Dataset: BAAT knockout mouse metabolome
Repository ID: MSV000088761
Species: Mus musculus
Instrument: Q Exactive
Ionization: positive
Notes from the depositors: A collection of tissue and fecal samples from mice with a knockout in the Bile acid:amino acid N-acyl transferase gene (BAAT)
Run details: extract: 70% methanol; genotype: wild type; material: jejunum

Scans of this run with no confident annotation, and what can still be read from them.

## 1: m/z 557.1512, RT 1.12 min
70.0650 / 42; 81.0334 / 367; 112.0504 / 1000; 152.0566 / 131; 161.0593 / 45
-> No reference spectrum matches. Ranked ion formulas (unconfirmed): C26H29N4O6S2+ (100% of fragment height); C17H31N6O11P2+ (100% of fragment height). Low-mass fragments fit 112.0504 C4H6N3O+, 81.0334 C5H5O+.

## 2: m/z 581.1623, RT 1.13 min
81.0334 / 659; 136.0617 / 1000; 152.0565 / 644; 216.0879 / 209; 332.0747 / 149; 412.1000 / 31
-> [M+H]+ of C20H25N10O9P; a weak lead is Nc1nc2c(ncn2C2CC(O)C(COP(=O)(O)OCC3OC(n4cnc5c(N)ncnc54)CC3O)O2)c(=O)[nH]1 or something close to it. Class: Purine nucleotides.
Possible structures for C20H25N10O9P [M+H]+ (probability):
- Nc1nc2c(ncn2C2CC(O)C(COP(=O)(O)OC3CC(n4cnc5c(N)ncnc54)OC3CO)O2)c(=O)[nH]1 0.25
- Nc1nc2c(ncn2C2CC(O)C(COP(=O)(O)OCC3OC(n4cnc5c(N)ncnc54)CC3O)O2)c(=O)[nH]1 0.20
- Nc1nc2c(ncn2C2CC(OP(=O)(O)OCC3OC(n4cnc5c(N)ncnc54)CC3O)C(CO)O2)c(=O)[nH]1 0.06
- Nc1nc2c(ncn2C2OC(CO)CC2OP(=O)(O)OCC2OC(n3cnc4c(N)ncnc43)CC2O)c(=O)[nH]1 0.04
- none of these 0.45
Fragment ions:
- 216.0879: C10H10N5O+
- 152.0565: C5H6N5O+
- 136.0617: C5H6N5+
- 81.0334: C5H5O+

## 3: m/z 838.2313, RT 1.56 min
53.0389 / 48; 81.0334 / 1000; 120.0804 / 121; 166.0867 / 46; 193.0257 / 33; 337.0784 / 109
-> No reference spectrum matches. Formula: undetermined. Low-mass fragments fit 120.0804 C8H10N+, 81.0334 C5H5O+.

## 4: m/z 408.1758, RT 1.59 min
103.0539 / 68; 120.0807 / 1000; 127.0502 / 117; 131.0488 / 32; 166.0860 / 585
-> Likely formula C19H25N3O7 ([M+H]+, ion C19H26N3O7+).
Fragment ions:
- 166.0860: C9H12NO2+
- 127.0502: C5H7N2O2+
- 120.0807: C8H10N+
- 103.0539: C8H7+

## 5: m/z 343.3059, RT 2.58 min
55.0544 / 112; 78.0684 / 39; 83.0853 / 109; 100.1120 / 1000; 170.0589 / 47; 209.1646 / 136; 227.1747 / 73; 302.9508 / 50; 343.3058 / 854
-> Tentatively N,N'-bis(6-aminohexyl)hexanediamide, NCCCCCCNC(=O)CCCCC(=O)NCCCCCCN (C18H38N4O2, [M+H]+).
Possible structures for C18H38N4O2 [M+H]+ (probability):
- N,N'-bis(6-aminohexyl)hexanediamide, NCCCCCCNC(=O)CCCCC(=O)NCCCCCCN 0.56
- none of these 0.44
Fragment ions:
- 343.3058: C18H39N4O2+ precursor
- 227.1747: C12H23N2O2+ (loss of C6H16N2)
- 100.1120: C6H14N+
- 83.0853: C6H11+
- 55.0544: C4H7+

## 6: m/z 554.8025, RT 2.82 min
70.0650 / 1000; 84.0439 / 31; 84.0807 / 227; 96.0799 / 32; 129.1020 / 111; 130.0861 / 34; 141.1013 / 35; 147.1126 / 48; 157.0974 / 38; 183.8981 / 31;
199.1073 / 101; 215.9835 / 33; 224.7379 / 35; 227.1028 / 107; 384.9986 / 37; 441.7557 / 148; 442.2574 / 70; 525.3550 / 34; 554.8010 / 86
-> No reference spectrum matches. Formula: undetermined. Low-mass fragments fit 129.1020 C6H13N2O+, 84.0807 C5H10N+, 70.0650 C4H8N+.

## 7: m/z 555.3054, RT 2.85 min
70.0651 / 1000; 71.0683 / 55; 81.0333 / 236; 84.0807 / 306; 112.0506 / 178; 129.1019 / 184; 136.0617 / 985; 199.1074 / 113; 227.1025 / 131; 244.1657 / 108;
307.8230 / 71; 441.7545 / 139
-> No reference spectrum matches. Formula: undetermined. Low-mass fragments fit 136.0617 C5H6N5+, 129.1019 C6H13N2O+, 112.0506 C4H6N3O+, 84.0807 C5H10N+, 81.0333 C5H5O+, 70.0651 C4H8N+.

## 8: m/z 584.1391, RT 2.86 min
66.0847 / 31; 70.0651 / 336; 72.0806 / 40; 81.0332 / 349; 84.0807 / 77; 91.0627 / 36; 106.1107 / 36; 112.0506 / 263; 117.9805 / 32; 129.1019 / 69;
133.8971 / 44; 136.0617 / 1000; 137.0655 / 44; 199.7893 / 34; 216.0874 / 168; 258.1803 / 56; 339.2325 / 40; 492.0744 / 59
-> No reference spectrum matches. Formula: undetermined. Low-mass fragments fit 136.0617 C5H6N5+, 129.1019 C6H13N2O+, 112.0506 C4H6N3O+, 84.0807 C5H10N+, 81.0332 C5H5O+, 70.0651 C4H8N+.

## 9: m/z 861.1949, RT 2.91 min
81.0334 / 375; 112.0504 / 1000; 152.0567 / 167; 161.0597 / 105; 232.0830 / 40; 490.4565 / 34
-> [M+H]+ of C29H38N10O17P2; a weak lead is Cc1cn(C2CC(OP(=O)(O)OCC3OC(n4ccc(N)nc4=O)CC3O)C(COP(=O)(O)OC3CC(n4cnc5c(=O)[nH]c(N)nc54)OC3CO)O2)c(=O)[nH]c1=O or something close to it. Class: Pyrimidine nucleotides.
Possible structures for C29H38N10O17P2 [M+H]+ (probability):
- Cc1cn(C2CC(O)C(COP(=O)(O)OC3CC(n4cnc5c(=O)[nH]c(N)nc54)OC3COP(=O)(O)OC3CC(n4ccc(N)nc4=O)OC3CO)O2)c(=O)[nH]c1=O 0.11
- Cc1cn(C2CC(O)C(COP(=O)(O)OC3CC(n4ccc(N)nc4=O)OC3COP(=O)(O)OC3CC(n4cnc5c(=O)[nH]c(N)nc54)OC3CO)O2)c(=O)[nH]c1=O 0.08
- Cc1cn(C2CC(OP(=O)(O)OCC3OC(n4ccc(N)nc4=O)CC3O)C(COP(=O)(O)OC3CC(n4cnc5c(=O)[nH]c(N)nc54)OC3CO)O2)c(=O)[nH]c1=O 0.05
- none of these 0.76
Fragment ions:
- 152.0567: C5H6N5O+
- 112.0504: C4H6N3O+
- 81.0334: C5H5O+

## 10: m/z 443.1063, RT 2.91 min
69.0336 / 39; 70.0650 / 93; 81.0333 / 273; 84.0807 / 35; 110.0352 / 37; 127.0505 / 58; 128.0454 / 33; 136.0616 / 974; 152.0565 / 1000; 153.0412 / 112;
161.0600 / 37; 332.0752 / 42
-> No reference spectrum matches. Ranked ion formulas (unconfirmed): C15H20N6O8P+ (92% of fragment height). Low-mass fragments fit 136.0616 C5H6N5+, 127.0505 C5H7N2O2+, 81.0333 C5H5O+, 70.0650 C4H8N+.

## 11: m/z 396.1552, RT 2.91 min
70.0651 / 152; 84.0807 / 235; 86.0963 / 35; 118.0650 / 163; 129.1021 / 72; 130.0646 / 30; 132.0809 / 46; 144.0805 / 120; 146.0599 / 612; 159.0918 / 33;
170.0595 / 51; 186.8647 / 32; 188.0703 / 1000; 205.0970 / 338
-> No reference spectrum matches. Ranked ion formulas (unconfirmed): C21H22N3O5+ (84% of fragment height). The first would be C21H21N3O5 as [M+H]+. Under C21H22N3O5+: peaks explained: 205.0970 C11H13N2O2+, 188.0703 C11H10NO2+, 170.0595 C11H8NO+, 146.0599 C9H8NO+, 144.0805 C10H10N+, 132.0809 C9H10N+, 129.1021 C6H13N2O+, 118.0650 C8H8N+, 84.0807 C5H10N+, 70.0651 C4H8N+.

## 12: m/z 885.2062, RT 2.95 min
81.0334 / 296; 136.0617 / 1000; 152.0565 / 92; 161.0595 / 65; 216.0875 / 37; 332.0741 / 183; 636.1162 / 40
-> [M+H]+ of C30H38N12O16P2; a weak lead is Cc1cn(C2CC(O)C(COP(=O)(O)OC3CC(n4cnc5c(=O)[nH]c(N)nc54)OC3COP(=O)(O)OC3CC(n4cnc5c(N)ncnc54)OC3CO)O2)c(=O)[nH]c1=O or something close to it.
Possible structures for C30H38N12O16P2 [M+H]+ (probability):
- Cc1cn(C2CC(OP(=O)(O)OCC3OC(n4cnc5c(N)ncnc54)CC3OP(=O)(O)OCC3OC(n4cnc5c(=O)[nH]c(N)nc54)CC3O)C(CO)O2)c(=O)[nH]c1=O 0.30
- Cc1cn(C2CC(O)C(COP(=O)(O)OC3CC(n4cnc5c(=O)[nH]c(N)nc54)OC3COP(=O)(O)OC3CC(n4cnc5c(N)ncnc54)OC3CO)O2)c(=O)[nH]c1=O 0.16
- Cc1cn(C2CC(OP(=O)(O)OCC3OC(n4cnc5c(=O)[nH]c(N)nc54)CC3OP(=O)(O)OCC3OC(n4cnc5c(N)ncnc54)CC3O)C(CO)O2)c(=O)[nH]c1=O 0.13
- Cc1cn(C2CC(OP(=O)(O)OCC3OC(n4cnc5c(=O)[nH]c(N)nc54)CC3O)C(COP(=O)(O)OC3CC(n4cnc5c(N)ncnc54)OC3CO)O2)c(=O)[nH]c1=O 0.09
- Cc1cn(C2CC(O)C(COP(=O)(O)OC3CC(n4cnc5c(N)ncnc54)OC3COP(=O)(O)OC3CC(n4cnc5c(=O)[nH]c(N)nc54)OC3CO)O2)c(=O)[nH]c1=O 0.07
- none of these 0.25
Fragment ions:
- 152.0565: C5H6N5O+
- 136.0617: C5H6N5+
- 81.0334: C5H5O+

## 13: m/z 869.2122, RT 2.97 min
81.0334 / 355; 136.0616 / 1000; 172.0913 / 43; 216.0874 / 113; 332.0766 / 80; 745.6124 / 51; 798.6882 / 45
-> [M+H]+ of C30H38N12O15P2; a weak lead is Cc1cn(C2CC(O)C(COP(=O)(O)OC3CC(n4cnc5c(N)ncnc54)OC3COP(=O)(O)OC3CC(n4cnc5c(N)ncnc54)OC3CO)O2)c(=O)[nH]c1=O or something close to it.
Possible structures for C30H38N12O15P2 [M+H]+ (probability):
- Cc1cn(C2CC(O)C(COP(=O)(O)OC3CC(n4cnc5c(=O)[nH]c(N)nc54)OC3COP(=O)(O)OC3CC(n4cnc5c(N)ncnc54)OC3C)O2)c(=O)[nH]c1=O 0.23
- Cc1cn(C2CC(OP(=O)(O)OCC3OC(n4cnc5c(N)ncnc54)CC3OP(=O)(O)OCC3OC(n4cnc5c(N)ncnc54)CC3O)C(CO)O2)c(=O)[nH]c1=O 0.15
- Cc1cn(C2CC(O)C(COP(=O)(O)OC3CC(n4cnc5c(N)ncnc54)OC3COP(=O)(O)OC3CC(n4cnc5c(N)ncnc54)OC3CO)O2)c(=O)[nH]c1=O 0.13
- Cc1cn(C2CC(OP(=O)(O)OCC3OC(n4cnc5cnc(N)nc54)CC3OP(=O)(O)OCC3OC(n4cnc5c(N)ncnc54)CC3O)C(CO)O2)c(=O)[nH]c1=O 0.07
- Nc1ccn(C2CC(OP(=O)(O)OCC3OC(n4ccc5c(=O)[nH]c(N)nc54)CC3O)C(COP(=O)(O)OC3CC(n4cnc5cnc(N)nc54)OC3CO)O2)c(=O)n1 0.04
- none of these 0.38
Fragment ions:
- 136.0616: C5H6N5+
- 81.0334: C5H5O+

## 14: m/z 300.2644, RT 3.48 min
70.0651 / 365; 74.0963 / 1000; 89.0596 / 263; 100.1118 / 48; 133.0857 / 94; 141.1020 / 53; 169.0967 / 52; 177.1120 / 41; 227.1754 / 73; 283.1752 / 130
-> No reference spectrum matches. Ranked ion formulas (unconfirmed): C16H34N3O2+ (66% of fragment height). The first would be C16H33N3O2 as [M+H]+. Under C16H34N3O2+: fragment formulas: 227.1754 C12H23N2O2+, 141.1020 C7H13N2O+, 100.1118 C6H14N+, 74.0963 C4H12N+, 70.0651 C4H8N+.

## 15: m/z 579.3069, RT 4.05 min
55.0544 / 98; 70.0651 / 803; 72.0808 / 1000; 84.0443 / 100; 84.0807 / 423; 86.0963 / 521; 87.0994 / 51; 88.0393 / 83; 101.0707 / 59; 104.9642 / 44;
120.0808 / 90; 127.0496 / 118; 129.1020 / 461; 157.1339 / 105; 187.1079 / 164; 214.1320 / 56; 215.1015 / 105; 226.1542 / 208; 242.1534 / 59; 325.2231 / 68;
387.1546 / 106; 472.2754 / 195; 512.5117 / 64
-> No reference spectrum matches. Formula: undetermined. Low-mass fragments fit 157.1339 C8H17N2O+, 129.1020 C6H13N2O+, 127.0496 C5H7N2O2+, 120.0808 C8H10N+, 101.0707 C4H9N2O+, 88.0393 C3H6NO2+, 86.0963 C5H12N+, 84.0807 C5H10N+, 84.0443 C4H6NO+, 72.0808 C4H10N+, 70.0651 C4H8N+, 55.0544 C4H7+.
